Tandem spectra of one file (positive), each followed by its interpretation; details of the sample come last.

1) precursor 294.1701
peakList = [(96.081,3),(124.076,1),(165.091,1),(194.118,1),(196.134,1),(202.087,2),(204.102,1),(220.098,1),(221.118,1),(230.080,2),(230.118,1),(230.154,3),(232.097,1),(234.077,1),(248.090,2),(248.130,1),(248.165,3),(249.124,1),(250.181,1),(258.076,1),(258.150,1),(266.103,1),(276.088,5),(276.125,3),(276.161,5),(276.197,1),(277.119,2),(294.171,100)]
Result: The ion is C16H24NO4+. Retention 2.8 min.

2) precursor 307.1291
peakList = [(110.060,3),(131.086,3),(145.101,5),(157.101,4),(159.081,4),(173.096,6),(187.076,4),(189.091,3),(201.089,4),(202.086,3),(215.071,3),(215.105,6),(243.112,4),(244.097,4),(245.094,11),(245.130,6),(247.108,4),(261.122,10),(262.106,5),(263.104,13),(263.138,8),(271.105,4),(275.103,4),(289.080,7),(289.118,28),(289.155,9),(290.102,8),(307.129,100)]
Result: Tentative composition C15H19N2O5+. Confidence 0.84. Retention 2.8 min.
Fragment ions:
- 110.060: C6H8NO+
- 131.086: C10H11+
- 145.101: C11H13+
- 157.101: C12H13+
- 159.081: C11H11O+
- 173.096: C12H13O+
- 187.076: C12H11O2+
- 189.091: C12H13O2+
- 202.086: C12H12NO2+
- 243.112: C14H15N2O2+
- 244.097: C14H14NO3+
- 247.108: C13H15N2O3+
- 275.103: C14H15N2O4+
- 289.118: C15H17N2O4+
- 290.102: C15H16NO5+
- 307.129: precursor

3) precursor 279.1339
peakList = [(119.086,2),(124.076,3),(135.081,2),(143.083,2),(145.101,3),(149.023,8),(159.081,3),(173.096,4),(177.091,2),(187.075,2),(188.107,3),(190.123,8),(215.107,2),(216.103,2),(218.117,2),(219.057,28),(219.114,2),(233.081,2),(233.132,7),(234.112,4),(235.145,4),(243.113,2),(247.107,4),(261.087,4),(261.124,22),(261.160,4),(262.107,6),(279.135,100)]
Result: Tentative composition C14H19N2O4+. This scan alone may not settle the call. Confidence 0.90. Retention 3.0 min.
Fragment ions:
- 119.086: C9H11+
- 124.076: C7H10NO+
- 135.081: C9H11O+
- 145.101: C11H13+
- 149.023: C8H5O3+
- 159.081: C11H11O+
- 173.096: C12H13O+
- 177.091: C11H13O2+
- 187.075: C12H11O2+
- 188.107: C12H14NO+
- 190.123: C12H16NO+
- 216.103: C13H14NO2+
- 218.117: C13H16NO2+
- 233.081: C13H13O4+
- 234.112: C13H16NO3+
- 235.145: C13H19N2O2+
- 243.113: C14H15N2O2+
- 247.107: C13H15N2O3+
- 261.124: C14H17N2O3+
- 262.107: C14H16NO4+
- 279.135: precursor

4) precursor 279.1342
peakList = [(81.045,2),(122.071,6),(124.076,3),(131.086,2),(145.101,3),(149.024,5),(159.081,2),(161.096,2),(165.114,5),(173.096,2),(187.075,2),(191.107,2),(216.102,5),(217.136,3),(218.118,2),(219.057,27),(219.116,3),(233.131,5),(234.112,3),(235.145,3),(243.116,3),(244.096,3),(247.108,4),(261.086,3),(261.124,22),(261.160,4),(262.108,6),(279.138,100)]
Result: Neutral losses: NH3 to 262.108, H2O to 261.124, CH4O to 247.108, CH3NO to 234.112. Low-mass fragments fit 145.101 C11H13+, 131.086 C10H11+, 124.076 C7H10NO+, 122.071 C6H8N3+, 81.045 C4H5N2+. No formula scored well. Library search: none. Retention 2.9 min.

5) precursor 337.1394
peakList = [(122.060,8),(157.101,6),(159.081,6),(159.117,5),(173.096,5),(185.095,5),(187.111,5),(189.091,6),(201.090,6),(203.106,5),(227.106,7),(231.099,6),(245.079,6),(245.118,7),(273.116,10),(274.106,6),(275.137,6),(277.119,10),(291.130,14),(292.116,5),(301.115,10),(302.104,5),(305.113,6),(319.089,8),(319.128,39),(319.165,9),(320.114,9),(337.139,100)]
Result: Tentative composition C16H21N2O6+. Confidence 0.90. Retention 3.0 min.
Fragment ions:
- 122.060: C7H8NO+
- 157.101: C12H13+
- 159.081: C11H11O+
- 159.117: C12H15+
- 173.096: C12H13O+
- 185.095: C13H13O+
- 187.111: C13H15O+
- 189.091: C12H13O2+
- 201.090: C13H13O2+
- 203.106: C13H15O2+
- 227.106: C15H15O2+
- 277.119: C14H17N2O4+
- 305.113: C15H17N2O5+
- 319.128: C16H19N2O5+
- 337.139: precursor

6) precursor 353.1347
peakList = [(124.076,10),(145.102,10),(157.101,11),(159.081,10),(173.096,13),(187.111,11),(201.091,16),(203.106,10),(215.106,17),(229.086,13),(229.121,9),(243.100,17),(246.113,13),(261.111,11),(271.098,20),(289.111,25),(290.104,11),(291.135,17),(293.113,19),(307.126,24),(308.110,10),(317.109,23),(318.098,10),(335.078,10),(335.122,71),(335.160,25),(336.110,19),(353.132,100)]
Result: Neutral losses: H2O + NH3 to 318.098, C2H4O2 to 293.113. Low-mass fragments fit 157.101 C12H13+, 124.076 C7H10NO+. No formula scored well. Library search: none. Retention 2.9 min.

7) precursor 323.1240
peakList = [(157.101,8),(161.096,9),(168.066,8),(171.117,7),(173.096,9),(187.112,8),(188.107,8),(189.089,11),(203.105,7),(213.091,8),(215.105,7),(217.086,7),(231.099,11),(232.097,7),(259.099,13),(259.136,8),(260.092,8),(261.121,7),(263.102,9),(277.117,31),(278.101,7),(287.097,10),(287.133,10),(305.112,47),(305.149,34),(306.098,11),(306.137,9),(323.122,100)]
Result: Tentative composition C15H19N2O6+. Retention 3.1 min.

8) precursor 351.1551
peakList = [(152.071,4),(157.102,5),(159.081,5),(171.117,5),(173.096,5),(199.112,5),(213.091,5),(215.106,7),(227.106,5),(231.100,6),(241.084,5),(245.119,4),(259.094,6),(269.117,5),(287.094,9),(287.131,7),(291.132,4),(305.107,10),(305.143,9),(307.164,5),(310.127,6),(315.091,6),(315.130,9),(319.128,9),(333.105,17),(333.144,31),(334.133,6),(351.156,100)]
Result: Tentative composition C17H23N2O6+. This scan alone may not settle the call. Confidence 0.80. Retention 3.1 min.
Fragment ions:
- 152.071: C8H10NO2+
- 157.102: C12H13+
- 159.081: C11H11O+
- 171.117: C13H15+
- 173.096: C12H13O+
- 199.112: C14H15O+
- 213.091: C14H13O2+
- 227.106: C15H15O2+
- 319.128: C16H19N2O5+
- 333.144: C17H21N2O5+
- 351.156: precursor

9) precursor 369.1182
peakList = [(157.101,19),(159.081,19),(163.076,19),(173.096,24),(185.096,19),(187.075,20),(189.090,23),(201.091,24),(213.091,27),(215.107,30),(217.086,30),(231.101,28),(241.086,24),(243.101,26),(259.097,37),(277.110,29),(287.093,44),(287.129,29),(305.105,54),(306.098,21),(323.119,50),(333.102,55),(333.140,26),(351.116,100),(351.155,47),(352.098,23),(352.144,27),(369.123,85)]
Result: Neutral losses: HCl to 333.140. Low-mass fragments fit 173.096 C12H13O+, 157.101 C12H13+. No formula scored well. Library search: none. Retention 2.8 min.

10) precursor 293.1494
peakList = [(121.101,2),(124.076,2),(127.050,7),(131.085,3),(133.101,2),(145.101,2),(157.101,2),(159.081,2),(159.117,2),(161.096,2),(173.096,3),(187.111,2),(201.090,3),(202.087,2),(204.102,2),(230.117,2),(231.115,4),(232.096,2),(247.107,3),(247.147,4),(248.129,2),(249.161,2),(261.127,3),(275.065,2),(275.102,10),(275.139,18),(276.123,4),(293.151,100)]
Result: The ion is C15H21N2O4+. This scan alone may not settle the call. Confidence 0.98. Retention 3.1 min.
Fragment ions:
- 121.101: C9H13+
- 124.076: C7H10NO+
- 127.050: C5H7N2O2+
- 131.085: C10H11+
- 133.101: C10H13+
- 145.101: C11H13+
- 157.101: C12H13+
- 159.081: C11H11O+
- 159.117: C12H15+
- 161.096: C11H13O+
- 173.096: C12H13O+
- 187.111: C13H15O+
- 202.087: C12H12NO2+
- 204.102: C12H14NO2+
- 230.117: C14H16NO2+
- 232.096: C13H14NO3+
- 247.107: C13H15N2O3+
- 248.129: C14H18NO3+
- 275.139: C15H19N2O3+
- 276.123: C15H18NO4+
- 293.151: precursor

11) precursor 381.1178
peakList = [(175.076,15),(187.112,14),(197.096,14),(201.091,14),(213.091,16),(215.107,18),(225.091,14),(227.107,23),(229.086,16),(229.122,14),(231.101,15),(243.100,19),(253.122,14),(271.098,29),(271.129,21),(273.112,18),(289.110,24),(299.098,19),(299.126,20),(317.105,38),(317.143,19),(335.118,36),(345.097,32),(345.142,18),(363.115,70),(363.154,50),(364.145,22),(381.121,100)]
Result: Neutral losses: HCl to 345.142, 2 H2O to 345.097. No formula scored well. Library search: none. Retention 3.1 min.

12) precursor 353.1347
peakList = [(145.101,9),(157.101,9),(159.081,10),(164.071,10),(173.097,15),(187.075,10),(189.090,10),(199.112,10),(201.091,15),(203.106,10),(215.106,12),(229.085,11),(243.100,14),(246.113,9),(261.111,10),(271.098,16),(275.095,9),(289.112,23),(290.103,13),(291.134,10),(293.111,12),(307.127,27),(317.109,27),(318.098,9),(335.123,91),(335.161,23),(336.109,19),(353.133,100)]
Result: The ion is C16H21N2O7+. This scan alone may not settle the call. Confidence 0.91. Retention 2.8 min.
Fragment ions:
- 145.101: C11H13+
- 157.101: C12H13+
- 159.081: C11H11O+
- 164.071: C9H10NO2+
- 173.097: C12H13O+
- 187.075: C12H11O2+
- 189.090: C12H13O2+
- 199.112: C14H15O+
- 201.091: C13H13O2+
- 203.106: C13H15O2+
- 215.106: C14H15O2+
- 229.085: C14H13O3+
- 246.113: C14H16NO3+
- 290.103: C15H16NO5+
- 291.134: C15H19N2O4+
- 318.098: C16H16NO6+
- 335.123: C16H19N2O6+
- 353.133: precursor

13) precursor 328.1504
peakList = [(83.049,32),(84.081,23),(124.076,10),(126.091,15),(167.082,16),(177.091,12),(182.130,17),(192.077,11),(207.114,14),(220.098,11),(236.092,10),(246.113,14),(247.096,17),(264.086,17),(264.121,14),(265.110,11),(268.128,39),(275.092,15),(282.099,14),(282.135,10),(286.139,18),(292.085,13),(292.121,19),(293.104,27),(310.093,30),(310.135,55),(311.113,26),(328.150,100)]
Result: Tentative composition C14H22N3O6+. Another ion of the same compound would help confirm this. Confidence 0.59. Retention 2.9 min.
Fragment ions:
- 83.049: C5H7O+
- 84.081: C5H10N+
- 124.076: C7H10NO+
- 126.091: C7H12NO+
- 167.082: C8H11N2O2+
- 177.091: C11H13O2+
- 182.130: C9H16N3O+
- 192.077: C9H10N3O2+
- 236.092: C12H14NO4+
- 264.086: C13H14NO5+
- 268.128: C12H18N3O4+
- 286.139: C12H20N3O5+
- 328.150: precursor

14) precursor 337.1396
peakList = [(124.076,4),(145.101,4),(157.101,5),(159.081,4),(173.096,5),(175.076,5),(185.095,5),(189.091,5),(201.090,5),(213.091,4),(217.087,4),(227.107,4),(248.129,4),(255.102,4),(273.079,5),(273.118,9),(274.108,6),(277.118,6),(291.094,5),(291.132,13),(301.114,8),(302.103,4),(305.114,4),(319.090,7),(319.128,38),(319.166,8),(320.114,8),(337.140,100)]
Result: Tentative composition C16H21N2O6+. Confidence 0.90. Retention 2.8 min.
Fragment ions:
- 124.076: C7H10NO+
- 145.101: C11H13+
- 157.101: C12H13+
- 159.081: C11H11O+
- 173.096: C12H13O+
- 175.076: C11H11O2+
- 185.095: C13H13O+
- 189.091: C12H13O2+
- 201.090: C13H13O2+
- 213.091: C14H13O2+
- 217.087: C13H13O3+
- 227.107: C15H15O2+
- 248.129: C14H18NO3+
- 274.108: C15H16NO4+
- 277.118: C14H17N2O4+
- 302.103: C16H16NO5+
- 305.114: C15H17N2O5+
- 319.128: C16H19N2O5+
- 337.140: precursor

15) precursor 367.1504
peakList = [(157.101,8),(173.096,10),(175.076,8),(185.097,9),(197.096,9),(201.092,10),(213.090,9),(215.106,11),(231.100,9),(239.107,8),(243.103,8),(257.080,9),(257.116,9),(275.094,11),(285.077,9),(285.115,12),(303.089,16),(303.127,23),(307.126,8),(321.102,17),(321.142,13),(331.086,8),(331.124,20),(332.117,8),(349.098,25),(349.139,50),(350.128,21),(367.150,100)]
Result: Tentative composition C17H23N2O7+. This scan alone may not settle the call. Retention 2.8 min.

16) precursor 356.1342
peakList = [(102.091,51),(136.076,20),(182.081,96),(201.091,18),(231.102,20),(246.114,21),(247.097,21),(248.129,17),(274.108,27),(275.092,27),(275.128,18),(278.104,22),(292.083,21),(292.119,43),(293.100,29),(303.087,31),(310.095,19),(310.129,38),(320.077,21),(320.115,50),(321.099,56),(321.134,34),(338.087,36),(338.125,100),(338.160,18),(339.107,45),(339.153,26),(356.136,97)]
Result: The ion is C16H22NO8+. Confidence 0.97. Retention 3.0 min.
Fragment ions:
- 102.091: C5H12NO+
- 136.076: C8H10NO+
- 182.081: C9H12NO3+
- 201.091: C13H13O2+
- 231.102: C14H15O3+
- 247.097: C14H15O4+
- 248.129: C14H18NO3+
- 274.108: C15H16NO4+
- 275.092: C15H15O5+
- 292.119: C15H18NO5+
- 303.087: C16H15O6+
- 310.129: C15H20NO6+
- 339.107: C16H19O8+
- 356.136: precursor

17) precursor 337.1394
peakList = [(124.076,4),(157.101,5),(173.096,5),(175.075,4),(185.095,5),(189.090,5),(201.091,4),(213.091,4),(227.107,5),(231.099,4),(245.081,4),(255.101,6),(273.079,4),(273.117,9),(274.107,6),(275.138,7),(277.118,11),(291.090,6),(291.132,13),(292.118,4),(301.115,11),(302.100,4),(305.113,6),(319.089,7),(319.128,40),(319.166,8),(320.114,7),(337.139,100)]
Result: Tentative composition C16H21N2O6+. Retention 2.9 min.

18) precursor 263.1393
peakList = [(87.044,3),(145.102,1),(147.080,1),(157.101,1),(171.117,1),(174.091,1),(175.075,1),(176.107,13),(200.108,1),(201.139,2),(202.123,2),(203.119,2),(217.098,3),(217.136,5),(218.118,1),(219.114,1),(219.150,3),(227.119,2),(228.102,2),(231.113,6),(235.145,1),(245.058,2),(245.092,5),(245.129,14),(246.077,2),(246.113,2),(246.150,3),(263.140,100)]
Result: Tentative composition C14H19N2O3+. Confidence 0.75. Retention 2.8 min.
Fragment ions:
- 87.044: C4H7O2+
- 145.102: C11H13+
- 147.080: C10H11O+
- 157.101: C12H13+
- 171.117: C13H15+
- 174.091: C11H12NO+
- 175.075: C11H11O2+
- 176.107: C11H14NO+
- 200.108: C13H14NO+
- 201.139: C13H17N2+
- 202.123: C13H16NO+
- 203.119: C12H15N2O+
- 217.098: C12H13N2O2+
- 218.118: C13H16NO2+
- 219.114: C12H15N2O2+
- 219.150: C13H19N2O+
- 227.119: C14H15N2O+
- 228.102: C14H14NO2+
- 231.113: C13H15N2O2+
- 235.145: C13H19N2O2+
- 245.129: C14H17N2O2+
- 246.113: C14H16NO3+
- 263.140: precursor

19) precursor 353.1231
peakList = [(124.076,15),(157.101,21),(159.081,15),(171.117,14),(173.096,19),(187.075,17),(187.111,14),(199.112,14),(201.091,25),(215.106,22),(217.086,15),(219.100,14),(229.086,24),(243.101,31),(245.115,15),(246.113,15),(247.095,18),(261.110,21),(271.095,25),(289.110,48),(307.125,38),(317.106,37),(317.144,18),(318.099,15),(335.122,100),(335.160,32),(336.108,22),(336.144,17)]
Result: Low-mass fragments fit 157.101 C12H13+, 124.076 C7H10NO+. No formula scored well. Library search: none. Retention 3.1 min.

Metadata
Source given for the study: environmental samples
Mass spectrometer: Q Exactive
Study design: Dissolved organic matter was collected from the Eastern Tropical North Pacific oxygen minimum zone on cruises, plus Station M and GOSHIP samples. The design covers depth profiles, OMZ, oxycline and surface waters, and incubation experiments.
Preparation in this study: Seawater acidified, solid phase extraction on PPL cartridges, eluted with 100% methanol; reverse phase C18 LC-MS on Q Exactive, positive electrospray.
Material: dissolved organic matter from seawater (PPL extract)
Extract: solid phase extraction (PPL), methanol
Method: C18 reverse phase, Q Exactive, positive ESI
Title: Lab ETNP 2017 and 2018
Tags: DOM, marine metabolomes
